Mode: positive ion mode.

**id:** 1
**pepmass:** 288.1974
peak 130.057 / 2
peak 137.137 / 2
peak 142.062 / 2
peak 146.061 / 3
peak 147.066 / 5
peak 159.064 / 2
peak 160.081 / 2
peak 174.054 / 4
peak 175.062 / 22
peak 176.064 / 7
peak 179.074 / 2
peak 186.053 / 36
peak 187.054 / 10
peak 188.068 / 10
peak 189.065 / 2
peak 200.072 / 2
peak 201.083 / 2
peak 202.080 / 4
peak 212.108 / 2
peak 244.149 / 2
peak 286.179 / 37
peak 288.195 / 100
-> Probably not a sample metabolite as such: calcium adduct ion, CaC17H30N+. (p = 0.56). Retention 5.3 min.

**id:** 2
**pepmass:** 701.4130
peak 184.064 / 5
peak 185.042 / 7
peak 187.060 / 12
peak 211.130 / 8
peak 229.138 / 5
peak 239.164 / 6
peak 315.104 / 56
peak 316.111 / 16
peak 332.220 / 5
peak 333.113 / 10
peak 347.115 / 7
peak 357.175 / 11 (C14H29O10+)
peak 385.214 / 5
peak 409.289 / 57 (C22H42NaO5+)
peak 409.460 / 5
peak 410.295 / 13
peak 503.243 / 15
peak 504.236 / 14
peak 531.266 / 8
peak 555.350 / 22 (C28H52NaO9+)
peak 556.344 / 16
peak 701.408 / 100 (precursor)
-> Ion C34H62NaO13+, likely [M+Na]+ of C34H62O13; structure open. (p = 0.93). Retention 5.3 min.
Ranked candidates for C34H62O13 [M+Na]+: CCCCCCCCCC(CC(=O)O)OC(=O)CC(CCCCCCC)OC1OC(C)C(O)C(O)C1OC1OC(C)C(O)C(O)C1O, p=0.30; something else, p=0.70

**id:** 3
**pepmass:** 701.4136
peak 169.042 / 8
peak 211.132 / 9
peak 239.154 / 9
peak 240.158 / 11
peak 240.952 / 7
peak 315.105 / 100
peak 316.110 / 7
peak 333.114 / 14
peak 357.183 / 9
peak 391.084 / 8 (C13H20NaO12+)
peak 409.291 / 100
peak 410.291 / 14
peak 411.311 / 7
peak 425.215 / 7 (C20H34NaO8+)
peak 461.253 / 7
peak 503.247 / 23
peak 504.250 / 12
peak 531.277 / 8
peak 555.344 / 26 (C26H51O12+)
peak 556.371 / 10
peak 557.340 / 9
peak 643.081 / 7
-> Tentatively CCCCCCCCCC(CC(=O)O)OC(=O)CC(CCCCCCC)OC1OC(C)C(O)C(O)C1OC1OC(C)C(O)C(O)C1O or a related isomer (C34H62O13, [M+Na]+). (p = 0.52). Retention 5.4 min.
Ranked candidates for C34H62O13 [M+Na]+: CCCCCCCCCC(CC(=O)O)OC(=O)CC(CCCCCCC)OC1OC(C)C(O)C(O)C1OC1OC(C)C(O)C(O)C1O, p=0.38; something else, p=0.62

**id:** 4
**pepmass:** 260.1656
peak 146.059 / 9 (C9H8NO+)
peak 147.067 / 11
peak 159.059 / 3
peak 174.051 / 3
peak 175.062 / 35
peak 176.068 / 4
peak 186.055 / 11
peak 188.085 / 5
peak 202.092 / 3
peak 242.151 / 3
peak 258.148 / 11
peak 260.164 / 100 (precursor)
-> Ion C16H22NO2+, likely [M+H]+ of C16H21NO2; structure open. (p = 0.76). Retention 5.3 min.
Ranked candidates for C16H21NO2 [M+H]+: 2-heptyl-3-hydroxy-4(1H)-Quinolone, CCCCCCCc1nc2ccccc2c(O)c1O, p=0.38; something else, p=0.62

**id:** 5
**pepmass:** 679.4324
peak 83.049 / 7 (C5H7O+)
peak 85.024 / 7
peak 107.086 / 6 (C8H11+)
peak 129.056 / 7 (C6H9O3+)
peak 135.116 / 15 (C10H15+)
peak 147.062 / 5
peak 153.052 / 6
peak 153.126 / 100 (C10H17O+)
peak 159.059 / 7
peak 163.147 / 33 (C12H19+)
peak 164.150 / 9
peak 171.137 / 78 (C10H19O2+)
peak 172.136 / 7
peak 181.158 / 82 (C12H21O+)
peak 182.161 / 8
peak 189.149 / 6 (C10H21O3+)
peak 199.169 / 79 (C12H23O2+)
peak 200.172 / 8
peak 239.091 / 12 (C12H15O5+)
peak 257.095 / 7 (C19H13O+)
peak 275.110 / 9
peak 293.128 / 13
-> Tentatively CCCCCCCCCC(CC(=O)OC(CCCCCCC)CC(=O)O)OC1OC(C)C(O)C(O)C1OC1OC(C)C(O)C(O)C1O or a related isomer (C34H62O13, [M+H]+). (p = 0.52). Retention 5.4 min.
Ranked candidates for C34H62O13 [M+H]+: CCCCCCCCCC(CC(=O)OC(CCCCCCC)CC(=O)O)OC1OC(C)C(O)C(O)C1OC1OC(C)C(O)C(O)C1O, p=0.18; CCCCCCCCCC(CC(=O)O)OC(=O)CC(CCCCCCC)OC1OC(C)C(O)C(O)C1OC1OC(C)C(O)C(O)C1O, p=0.14; something else, p=0.68

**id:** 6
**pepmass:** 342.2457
peak 120.045 / 6 (C7H6NO+)
peak 146.056 / 8
peak 158.056 / 8
peak 159.066 / 41
peak 160.073 / 7
peak 172.077 / 26 (C11H10NO+)
peak 175.062 / 36
peak 176.059 / 9
peak 186.086 / 11
peak 187.091 / 5
peak 198.089 / 7 (C13H12NO+)
peak 200.106 / 9 (C13H14NO+)
peak 212.109 / 9 (C14H14NO+)
peak 227.116 / 5
peak 230.114 / 9
peak 240.230 / 8
peak 258.138 / 6
peak 282.230 / 5
peak 300.198 / 6 (C19H26NO2+ loss of C3H6)
peak 324.231 / 14 (C22H30NO+ loss of H2O)
peak 326.275 / 9
peak 342.244 / 100
-> Tentative composition C22H32NO2+. (p = 0.79). Retention 5.4 min.

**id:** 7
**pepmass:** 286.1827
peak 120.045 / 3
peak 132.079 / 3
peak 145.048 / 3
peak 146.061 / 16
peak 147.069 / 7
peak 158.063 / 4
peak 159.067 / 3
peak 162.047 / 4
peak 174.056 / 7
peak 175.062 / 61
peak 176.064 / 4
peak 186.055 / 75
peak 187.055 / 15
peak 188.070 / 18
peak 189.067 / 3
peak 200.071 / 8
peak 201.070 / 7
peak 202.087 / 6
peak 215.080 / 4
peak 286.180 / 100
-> Probably not a sample metabolite as such: calcium adduct ion, CaC15H29NNa+. (p = 0.79). Retention 5.4 min.

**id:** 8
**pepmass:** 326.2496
peak 159.065 / 13
peak 160.074 / 8 (C10H10NO+)
peak 172.074 / 41 (C11H10NO+)
peak 173.079 / 5
peak 184.075 / 9 (C12H10NO+)
peak 185.083 / 3
peak 186.089 / 3
peak 198.090 / 17 (C13H12NO+)
peak 199.099 / 3
peak 200.107 / 2 (C13H14NO+)
peak 210.088 / 3
peak 212.098 / 3
peak 324.231 / 51
peak 326.248 / 100 (precursor)
-> Ion C22H32NO+, likely [M+H]+ of C22H31NO; structure open. (p = 0.97). Retention 5.3 min.
Ranked candidates for C22H31NO [M+H]+: 2-[(E)-tridec-4-enyl]-1H-quinolin-4-one, CCCCCCCCC=CCCCc1cc(=O)c2ccccc2[nH]1, p=0.30; 3-[(E)-dodec-1-enyl]-2-methyl-1H-quinolin-4-one, CCCCCCCCCCC=Cc1c(C)[nH]c2ccccc2c1=O, p=0.05; something else, p=0.65

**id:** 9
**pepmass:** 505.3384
peak 69.067 / 5
peak 83.084 / 5 (C6H11+)
peak 95.085 / 6 (C7H11+)
peak 97.062 / 5
peak 111.113 / 4
peak 135.116 / 25 (C10H15+)
peak 153.127 / 100 (C10H17O+)
peak 154.128 / 10
peak 171.138 / 48 (C10H19O2+)
-> [M+H]+ of C26H48O9; probably Rha-C10-C10, CCCCCCCC(CC(=O)O)OC(=O)CC(CCCCCCC)OC1OC(C)C(O)C(O)C1O or a near isomer. (p = 0.78). Retention 5.3 min.
Ranked candidates for C26H48O9 [M+H]+: Rha-C10-C10, CCCCCCCC(CC(=O)O)OC(=O)CC(CCCCCCC)OC1OC(C)C(O)C(O)C1O, p=0.78; something else, p=0.22

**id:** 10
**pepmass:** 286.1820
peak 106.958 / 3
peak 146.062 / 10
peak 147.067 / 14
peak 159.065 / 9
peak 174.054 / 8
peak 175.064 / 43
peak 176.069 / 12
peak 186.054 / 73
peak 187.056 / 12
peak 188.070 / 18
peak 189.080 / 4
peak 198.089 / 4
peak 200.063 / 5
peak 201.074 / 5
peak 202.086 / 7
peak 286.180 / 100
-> Probably not a sample metabolite as such: calcium adduct ion, CaC15H29NNa+. (p = 0.79). Retention 5.3 min.

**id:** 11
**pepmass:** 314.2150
peak 121.881 / 5
peak 146.061 / 12 (C9H8NO+)
peak 147.062 / 4
peak 159.067 / 5
peak 170.096 / 8 (C12H12N+)
peak 172.077 / 8 (C11H10NO+)
peak 174.055 / 6 (C10H8NO2+)
peak 175.061 / 32
peak 176.073 / 8
peak 186.053 / 13 (C11H8NO2+)
peak 187.059 / 4
peak 188.069 / 19 (C11H10NO2+)
peak 189.079 / 8
peak 200.112 / 4
peak 213.066 / 3
peak 214.090 / 4
peak 227.097 / 5
peak 263.977 / 7
peak 296.341 / 4
peak 297.267 / 3
peak 312.215 / 8
peak 314.211 / 100 (precursor)
-> Tentative composition C20H28NO2+. A better scan would help confirm this. (p = 0.84). Retention 5.4 min.
Ranked candidates for C20H27NO2 [M+H]+: 1-hydroxy-2-[(Z)-undec-4-enyl]quinolin-4-one, CCCCCCC=CCCCc1cc(=O)c2ccccc2n1O, p=0.14; 1-methoxy-3-methyl-2-[(E)-non-2-enyl]quinolin-4-one, CCCCCCC=CCc1c(C)c(=O)c2ccccc2n1OC, p=0.03; something else, p=0.83

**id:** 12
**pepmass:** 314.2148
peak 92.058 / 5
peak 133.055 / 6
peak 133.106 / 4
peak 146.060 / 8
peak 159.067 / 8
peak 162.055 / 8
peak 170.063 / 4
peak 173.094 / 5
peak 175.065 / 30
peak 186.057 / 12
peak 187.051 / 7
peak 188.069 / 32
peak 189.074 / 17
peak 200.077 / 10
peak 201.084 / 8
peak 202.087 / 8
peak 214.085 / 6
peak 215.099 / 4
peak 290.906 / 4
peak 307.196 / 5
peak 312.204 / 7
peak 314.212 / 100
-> Tentative composition C20H28NO2+. A better scan would help confirm this. Retention 5.4 min.

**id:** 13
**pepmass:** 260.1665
peak 130.065 / 8 (C9H8N+)
peak 146.086 / 8
peak 172.073 / 9
peak 175.062 / 90
peak 176.067 / 9
peak 186.067 / 6
peak 188.069 / 14 (C11H10NO2+ loss of C5H12)
peak 190.080 / 6
peak 243.164 / 7
peak 258.148 / 18
peak 260.163 / 100 (precursor)
-> Ion C16H22NO2+, likely [M+H]+ of C16H21NO2; structure open. (p = 0.74). Retention 5.4 min.
Ranked candidates for C16H21NO2 [M+H]+: 2-heptyl-3-hydroxy-4(1H)-Quinolone, CCCCCCCc1nc2ccccc2c(O)c1O, p=0.24; something else, p=0.76

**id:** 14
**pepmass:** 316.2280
peak 120.042 / 3
peak 130.094 / 3
peak 146.058 / 12
peak 147.066 / 10
peak 154.078 / 3
peak 158.055 / 3
peak 159.069 / 15
peak 162.055 / 3 (C9H8NO2+)
peak 170.095 / 45 (C12H12N+)
peak 172.075 / 7 (C11H10NO+)
peak 174.051 / 6
peak 175.066 / 21
peak 176.067 / 4
peak 184.064 / 3
peak 186.057 / 6
peak 188.071 / 15 (C11H10NO2+)
peak 189.077 / 6
peak 190.088 / 3 (C11H12NO2+)
peak 225.103 / 4
peak 270.186 / 3 (C18H24NO+ loss of C2H6O)
peak 314.217 / 38
peak 316.226 / 100 (precursor)
-> Tentative composition C20H30NO2+. (p = 0.77). Retention 5.3 min.
Ranked candidates for C20H29NO2 [M+H]+: 2-undecyl-1H-indole-6-carboxylic acid, CCCCCCCCCCCc1cc2ccc(C(=O)O)cc2[nH]1, p=0.14; 3-hydroxy-2-undecyl-1H-quinolin-4-one, CCCCCCCCCCCc1[nH]c2ccccc2c(=O)c1O, p=0.07; 1-hydroxy-2-undecylquinolin-4-one, CCCCCCCCCCCc1cc(=O)c2ccccc2n1O, p=0.07; something else, p=0.72

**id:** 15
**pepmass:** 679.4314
peak 85.026 / 13
peak 97.066 / 17 (C6H9O+)
peak 111.044 / 14 (C6H7O2+)
peak 121.101 / 9 (C9H13+)
peak 125.097 / 8 (C8H13O+)
peak 135.115 / 17 (C10H15+)
peak 153.056 / 14 (C8H9O3+)
peak 153.127 / 93 (C10H17O+)
peak 154.136 / 8
peak 163.147 / 63 (C12H19+)
peak 171.137 / 77 (C10H19O2+)
peak 172.137 / 7
peak 181.159 / 100 (C12H21O+)
peak 182.162 / 13
peak 199.167 / 95 (C12H23O2+)
peak 200.171 / 9
peak 201.079 / 9
peak 217.181 / 10 (C12H25O3+)
peak 239.089 / 29 (C12H15O5+)
peak 257.101 / 8 (C12H17O6+)
peak 275.108 / 7 (C19H15O2+)
peak 293.126 / 25 (C12H21O8+)
-> Tentatively CCCCCCCCCC(CC(=O)OC(CCCCCCC)CC(=O)O)OC1OC(C)C(O)C(O)C1OC1OC(C)C(O)C(O)C1O or a related isomer (C34H62O13, [M+H]+). (p = 0.52). Retention 5.4 min.
Ranked candidates for C34H62O13 [M+H]+: CCCCCCCCCC(CC(=O)OC(CCCCCCC)CC(=O)O)OC1OC(C)C(O)C(O)C1OC1OC(C)C(O)C(O)C1O, p=0.18; CCCCCCCCCC(CC(=O)O)OC(=O)CC(CCCCCCC)OC1OC(C)C(O)C(O)C1OC1OC(C)C(O)C(O)C1O, p=0.14; something else, p=0.68

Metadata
Source: Pseudomonas aeruginosa
Mass spectrometer: microTOF LC
Run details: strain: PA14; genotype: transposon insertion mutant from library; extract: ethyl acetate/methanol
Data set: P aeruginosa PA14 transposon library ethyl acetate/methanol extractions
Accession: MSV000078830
